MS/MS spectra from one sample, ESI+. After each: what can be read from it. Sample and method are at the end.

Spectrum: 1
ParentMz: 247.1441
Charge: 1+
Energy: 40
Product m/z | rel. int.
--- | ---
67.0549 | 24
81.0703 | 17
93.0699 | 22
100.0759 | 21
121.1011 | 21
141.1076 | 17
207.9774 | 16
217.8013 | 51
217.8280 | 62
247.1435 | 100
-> Tentative composition C14H19N2O2+. This scan alone may not settle the call. The spectrum may be mixed. tR 10 s.

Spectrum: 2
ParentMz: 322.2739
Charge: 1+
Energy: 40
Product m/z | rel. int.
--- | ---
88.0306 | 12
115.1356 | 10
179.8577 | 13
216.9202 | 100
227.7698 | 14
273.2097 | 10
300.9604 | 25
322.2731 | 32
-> Tentative composition C20H36NO2+. Much of the strong signal is not assigned to this ion. tR 10 s.

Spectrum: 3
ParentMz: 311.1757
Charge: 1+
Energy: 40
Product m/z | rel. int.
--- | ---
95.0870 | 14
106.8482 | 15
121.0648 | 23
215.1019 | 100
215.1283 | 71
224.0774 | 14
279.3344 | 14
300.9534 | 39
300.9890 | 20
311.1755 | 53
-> Tentative composition C19H23N2O2+. This scan alone may not settle the call. Much of the strong signal is not assigned to this ion. The spectrum may be mixed. tR 10 s.

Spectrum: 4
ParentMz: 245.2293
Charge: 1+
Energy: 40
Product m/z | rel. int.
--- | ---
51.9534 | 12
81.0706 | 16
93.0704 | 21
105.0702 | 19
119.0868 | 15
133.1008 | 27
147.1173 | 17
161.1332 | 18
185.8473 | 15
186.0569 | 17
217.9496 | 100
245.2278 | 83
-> Tentative composition C15H31O2+. The selected precursor is its M+2 isotope peak. tR 11 s.

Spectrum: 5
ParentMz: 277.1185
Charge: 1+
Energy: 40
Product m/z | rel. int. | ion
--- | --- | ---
114.0918 | 100 | C6H12NO+
146.0599 | 20 | C9H8NO+
158.9025 | 23 | 
189.1049 | 24 | 
202.9902 | 21 | 
277.1190 | 72 | C14H17N2O4+ (precursor)
-> Tentative composition C14H17N2O4+. (p = 0.58) The spectrum may be mixed. tR 11 s.

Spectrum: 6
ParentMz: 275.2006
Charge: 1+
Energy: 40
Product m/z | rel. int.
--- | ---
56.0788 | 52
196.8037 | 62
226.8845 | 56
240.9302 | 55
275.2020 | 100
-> Tentative composition C18H27O2+. The spectrum may be mixed. tR 11 s.

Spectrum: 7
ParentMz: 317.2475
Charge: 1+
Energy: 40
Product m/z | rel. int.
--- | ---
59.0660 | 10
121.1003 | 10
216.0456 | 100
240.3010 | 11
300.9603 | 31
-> Tentative composition C21H33O2+. Much of the strong signal is not assigned to this ion. The spectrum may be mixed. tR 11 s.

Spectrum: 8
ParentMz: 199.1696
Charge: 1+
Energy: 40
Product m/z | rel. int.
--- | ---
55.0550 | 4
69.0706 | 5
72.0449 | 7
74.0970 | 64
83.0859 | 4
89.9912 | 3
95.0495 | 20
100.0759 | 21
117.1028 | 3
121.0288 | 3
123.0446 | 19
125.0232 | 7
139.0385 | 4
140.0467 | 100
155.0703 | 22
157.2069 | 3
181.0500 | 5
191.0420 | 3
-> Tentative composition C12H23O2+. The call may need more than this one scan. Much of the strong signal is not assigned to this ion. The spectrum may be mixed. tR 11 s.

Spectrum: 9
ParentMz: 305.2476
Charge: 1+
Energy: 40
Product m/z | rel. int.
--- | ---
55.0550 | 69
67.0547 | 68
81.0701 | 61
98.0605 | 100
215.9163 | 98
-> Tentative composition C20H33O2+. The spectrum may be mixed. tR 12 s.

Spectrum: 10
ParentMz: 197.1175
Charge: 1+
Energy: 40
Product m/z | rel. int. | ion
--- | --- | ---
58.0659 | 45 | 
86.9056 | 43 | 
109.0653 | 48 | C7H9O+ (C4H8O2 lost)
137.0593 | 86 | C8H9O2+ (C3H8O lost)
139.1601 | 51 | 
155.0852 | 52 | 
179.1075 | 100 | C11H15O2+ (H2O lost)
-> Tentative composition C11H17O3+. (p = 0.89) The spectrum may be mixed. tR 13 s.
Possible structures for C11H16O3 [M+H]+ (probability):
- 0.34 10-hydroxymucidone, CCc1ccc(CC(C)(C)O)c(=O)o1
- 0.11 7R-hydroxymucidone, CC(C)Cc1ccc(C(C)O)oc1=O
- 0.55 not listed

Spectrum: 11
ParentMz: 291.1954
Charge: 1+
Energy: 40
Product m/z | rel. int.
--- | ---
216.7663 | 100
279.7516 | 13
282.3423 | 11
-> Tentative composition C18H27O3+. Much of the strong signal is not assigned to this ion. The spectrum may be mixed. tR 13 s.

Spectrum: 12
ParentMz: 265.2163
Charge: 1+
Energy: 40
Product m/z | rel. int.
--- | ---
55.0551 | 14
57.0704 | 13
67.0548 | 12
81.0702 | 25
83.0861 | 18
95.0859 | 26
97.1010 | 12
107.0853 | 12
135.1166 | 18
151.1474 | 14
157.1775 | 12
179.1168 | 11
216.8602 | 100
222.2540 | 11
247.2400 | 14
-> The ion is C17H29O2+. The spectrum may be mixed. tR 13 s.

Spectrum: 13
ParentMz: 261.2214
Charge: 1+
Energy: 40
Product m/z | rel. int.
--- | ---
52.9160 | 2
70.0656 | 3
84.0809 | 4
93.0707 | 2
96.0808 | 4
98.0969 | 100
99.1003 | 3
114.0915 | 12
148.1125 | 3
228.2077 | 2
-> Tentative composition C18H29O+. Another ion of the same compound would help confirm this. The spectrum may be mixed. tR 13 s.

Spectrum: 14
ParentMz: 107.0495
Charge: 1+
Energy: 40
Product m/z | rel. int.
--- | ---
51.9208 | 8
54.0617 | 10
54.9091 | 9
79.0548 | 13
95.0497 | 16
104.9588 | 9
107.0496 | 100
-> Tentative composition C7H7O+. tR 13 s.

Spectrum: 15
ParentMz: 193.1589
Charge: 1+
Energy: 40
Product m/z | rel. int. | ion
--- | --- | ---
79.0548 | 6 | C6H7+
81.0704 | 15 | C6H9+
95.0855 | 12 | C7H11+ (C6H10O lost)
105.0701 | 18 | C8H9+ (C5H12O lost)
109.0647 | 16 | C7H9O+ (C6H12 lost)
119.0850 | 7 | C9H11+ (C4H10O lost)
123.0805 | 10 | C8H11O+ (C5H10 lost)
123.1176 | 8 | C9H15+ (C4H6O lost)
133.0648 | 20 | 
137.0597 | 11 | 
150.0827 | 7 | 
161.0602 | 26 | 
165.0549 | 9 | 
175.1486 | 10 | C13H19+ (H2O lost)
178.0777 | 9 | 
193.1592 | 100 | C13H21O+ (precursor)
-> The ion is C13H21O+. (p = 0.94) The spectrum may be mixed. tR 14 s.
Possible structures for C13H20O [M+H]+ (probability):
- 0.24 Damascone, CC=CC(=O)C1=C(C)CCCC1(C)C
- 0.11 1-[(1R)-2,6,6-trimethylcyclohex-2-en-1-yl]but-2-en-1-one, CC=CC(=O)C1C(C)=CCCC1(C)C
- 0.09 1-(2,6,6-trimethylcyclohex-3-en-1-yl)but-2-en-1-one, CC=CC(=O)C1C(C)C=CCC1(C)C
- 0.56 not listed

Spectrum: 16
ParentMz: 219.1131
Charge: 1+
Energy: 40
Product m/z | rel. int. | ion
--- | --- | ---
51.9995 | 1 | 
52.9765 | 1 | 
63.9741 | 1 | 
72.0812 | 3 | C4H10N+
84.0814 | 2 | C5H10N+
107.0854 | 1 | C8H11+
121.1011 | 2 | C9H13+ (C3H2N2O2 lost)
129.8980 | 1 | 
131.0846 | 1 | 
140.9912 | 2 | 
148.0756 | 9 | C9H10NO+ (C3H5NO lost)
160.0758 | 4 | C10H10NO+ (C2H5NO lost)
162.0910 | 1 | C10H12NO+ (C2H3NO lost)
191.1179 | 3 | C11H15N2O+ (CO lost)
203.1438 | 2 | 
219.1130 | 100 | C12H15N2O2+ (precursor)
-> [M+H]+ of C12H14N2O2; best candidate, uncertain: N-Formylcytisine, O=CN1CC2CC(C1)c1cccc(=O)n1C2. (p = 0.54). tR 14 s.
Possible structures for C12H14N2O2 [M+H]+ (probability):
- 0.54 N-Formylcytisine, O=CN1CC2CC(C1)c1cccc(=O)n1C2
- 0.04 O=CN1CC2Cc3cccc(=O)n3C(C2)C1
- 0.42 not listed

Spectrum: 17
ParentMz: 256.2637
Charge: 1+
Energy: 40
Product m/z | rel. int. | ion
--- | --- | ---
56.9134 | 3 | 
57.0705 | 9 | C4H9+
61.9056 | 3 | 
69.0706 | 3 | C5H9+
71.0861 | 5 | C5H11+
88.0763 | 13 | C4H10NO+
95.0858 | 3 | C7H11+
102.0913 | 4 | C5H12NO+
133.0299 | 3 | 
215.8960 | 15 | 
215.9231 | 14 | 
256.2635 | 100 | C16H34NO+ (precursor)
-> Ion C16H34NO+, likely [M+H]+ of C16H33NO; structure open. (p = 0.90). tR 15 s.

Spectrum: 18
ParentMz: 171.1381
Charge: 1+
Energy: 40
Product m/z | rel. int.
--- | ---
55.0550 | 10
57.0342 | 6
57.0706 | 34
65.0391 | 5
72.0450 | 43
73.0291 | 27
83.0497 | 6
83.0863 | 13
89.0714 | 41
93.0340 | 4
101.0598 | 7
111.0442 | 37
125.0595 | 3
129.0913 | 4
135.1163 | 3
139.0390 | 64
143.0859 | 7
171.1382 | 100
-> Ion C10H19O2+, likely [M+H]+ of C10H18O2; structure open. The spectrum may be mixed. tR 15 s.

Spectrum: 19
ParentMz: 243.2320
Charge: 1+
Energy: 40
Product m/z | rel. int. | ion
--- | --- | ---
57.0706 | 29 | C4H9+
64.9002 | 12 | 
71.0859 | 19 | C5H11+
81.0705 | 17 | C6H9+
103.0755 | 16 | C5H11O2+
172.9787 | 15 | 
243.2326 | 100 | C15H31O2+ (precursor)
-> Ion C15H31O2+, likely [M+H]+ of C15H30O2; structure open. (p = 0.90). tR 15 s.
Possible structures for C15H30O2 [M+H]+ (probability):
- 0.49 Methyl tetradecanoate, CCCCCCCCCCCCCC(=O)OC
- 0.09 Pentadecanoic acid, CCCCCCCCCCCCCCC(=O)O
- 0.42 not listed

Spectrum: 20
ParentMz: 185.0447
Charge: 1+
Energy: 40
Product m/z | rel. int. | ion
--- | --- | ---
69.0341 | 20 | C4H5O+
69.0705 | 17 | C5H9+
111.0442 | 16 | C6H7O2+ (C2H2O3 lost)
125.0238 | 36 | C6H5O3+ (C2H4O2 lost)
125.0597 | 39 | 
139.0397 | 13 | C7H7O3+ (CH2O2 lost)
142.0260 | 26 | C6H6O4+•
153.0189 | 27 | C7H5O4+ (CH4O lost)
153.0545 | 72 | 
157.0499 | 49 | C7H9O4+ (CO lost)
180.8282 | 13 | 
185.0444 | 100 | C8H9O5+ (precursor)
-> Ion C8H9O5+, likely [M+H]+ of C8H8O5; structure open. (p = 0.86) The spectrum may be mixed. tR 16 s.
Possible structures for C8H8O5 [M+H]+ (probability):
- 0.36 2-hydroxy-3,5-dimethoxycyclohexa-2,5-diene-1,4-dione, COC1=CC(=O)C(O)=C(OC)C1=O
- 0.06 COC1=C(C)C(=O)C(O)=C(O)C1=O
- 0.04 Spinulosin, COC1=C(O)C(=O)C(C)=C(O)C1=O
- 0.54 not listed

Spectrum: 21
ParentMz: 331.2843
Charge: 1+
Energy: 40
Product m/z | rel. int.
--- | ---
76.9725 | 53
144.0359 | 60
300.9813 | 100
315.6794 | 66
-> Tentative composition C19H39O4+. This scan alone may not settle the call. Much of the strong signal is not assigned to this ion. tR 16 s.

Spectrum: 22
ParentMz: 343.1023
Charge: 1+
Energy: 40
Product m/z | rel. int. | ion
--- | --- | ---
54.9217 | 8 | 
69.0256 | 10 | 
181.0494 | 100 | C9H9O4+
207.7659 | 11 | 
300.9462 | 20 | 
317.3405 | 11 | 
-> Tentative composition C15H19O9+. This scan alone may not settle the call. (p = 0.87). tR 16 s.

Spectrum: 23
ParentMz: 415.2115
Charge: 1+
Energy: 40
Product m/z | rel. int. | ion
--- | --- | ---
61.8930 | 6 | 
117.8716 | 5 | 
119.0857 | 100 | C9H11+
215.1225 | 16 | 
215.1480 | 65 | 
300.9548 | 18 | 
317.0055 | 7 | 
345.4018 | 8 | 
373.2987 | 7 | 
-> Tentative composition C24H31O6+. (p = 0.66). tR 17 s.
Possible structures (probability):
- 0.35 Schizandrin, COc1cc2c(c(OC)c1OC)-c1c(cc(OC)c(OC)c1OC)CC(C)(O)C(C)C2 as [M+H-H2O]+
- 0.04 Dimethyldibenzylidene sorbitol, Cc1ccc(C2OC3COC(c4ccc(C)c(C)c4)OC3C(C(O)CO)O2)cc1C as [M+H]+
- 0.61 not listed

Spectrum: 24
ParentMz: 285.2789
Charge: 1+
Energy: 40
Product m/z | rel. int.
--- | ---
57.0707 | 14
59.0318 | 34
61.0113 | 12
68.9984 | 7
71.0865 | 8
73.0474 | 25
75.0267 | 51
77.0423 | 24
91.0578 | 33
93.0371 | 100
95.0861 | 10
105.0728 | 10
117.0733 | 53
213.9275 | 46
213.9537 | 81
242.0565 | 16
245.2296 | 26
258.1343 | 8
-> Tentative composition C18H37O2+. The call may need more than this one scan. Much of the strong signal is not assigned to this ion. The spectrum may be mixed. tR 17 s.

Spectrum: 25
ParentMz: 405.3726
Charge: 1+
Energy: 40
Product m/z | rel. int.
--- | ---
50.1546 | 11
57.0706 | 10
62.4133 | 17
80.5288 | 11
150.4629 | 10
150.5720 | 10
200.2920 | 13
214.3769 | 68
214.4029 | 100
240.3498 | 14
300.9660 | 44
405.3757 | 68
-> Tentative composition C27H49O2+. This scan alone may not settle the call. Much of the strong signal is not assigned to this ion. tR 17 s.

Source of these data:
Species: Triticum aestivum
Instrument: Thermo Q Exactive HF-X Orbitrap
Sample metadata: extract: 80% methanol; material: grain; strain: Zhengmai 7698; method: positive polarity, C18; chromatography: Reversed phase; Thermo Hypersil GOLD C18 (100 x 2.1mm, 1.9um); cultivar: ZM7698
Data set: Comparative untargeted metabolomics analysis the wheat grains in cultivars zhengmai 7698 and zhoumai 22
